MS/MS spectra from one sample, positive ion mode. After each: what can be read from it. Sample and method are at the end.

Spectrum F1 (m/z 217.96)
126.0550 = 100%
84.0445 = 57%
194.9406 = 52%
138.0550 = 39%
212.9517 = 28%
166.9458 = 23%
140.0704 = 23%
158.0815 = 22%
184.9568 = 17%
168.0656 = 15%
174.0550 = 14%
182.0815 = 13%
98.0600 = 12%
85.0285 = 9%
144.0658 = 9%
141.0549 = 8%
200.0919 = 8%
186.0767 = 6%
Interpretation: Reads as inorganic or metal-containing ion. This scan alone may not settle the call. Retention time: 1.1 min.

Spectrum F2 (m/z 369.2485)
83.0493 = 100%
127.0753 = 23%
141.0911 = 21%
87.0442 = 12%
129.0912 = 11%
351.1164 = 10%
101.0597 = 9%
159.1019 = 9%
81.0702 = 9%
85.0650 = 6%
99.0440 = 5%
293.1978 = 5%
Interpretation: By mass alone: 159.1019 C8H15O3+, 141.0911 C8H13O2+, 129.0912 C7H13O2+, 127.0753 C7H11O2+, 101.0597 C5H9O2+, 99.0440 C5H7O2+, 87.0442 C4H7O2+, 85.0650 C5H9O+, 83.0493 C5H7O+, 81.0702 C6H9+. Retention time: 1.1 min.

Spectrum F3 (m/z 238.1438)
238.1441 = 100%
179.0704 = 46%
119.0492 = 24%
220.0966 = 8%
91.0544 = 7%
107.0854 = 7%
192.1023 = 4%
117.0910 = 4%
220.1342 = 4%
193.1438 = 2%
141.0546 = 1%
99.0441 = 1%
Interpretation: By mass alone: 117.0910 C6H13O2+, 107.0854 C8H11+, 91.0544 C7H7+. Retention time: 1.1 min.

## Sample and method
Source given for the study: environmental samples
Acquired on: Q Exactive
Preparation in this study: Dissolved organic matter extracted by solid phase extraction (PPL); untargeted LC-MS/MS on a Q Exactive.
Extract: solid phase extraction PPL
Setting: coral reef incubation experiment
Material: coral reef dissolved organic matter (PPL extract)
Dataset: Coral reef DOM - REACTOME Hawaii 2017
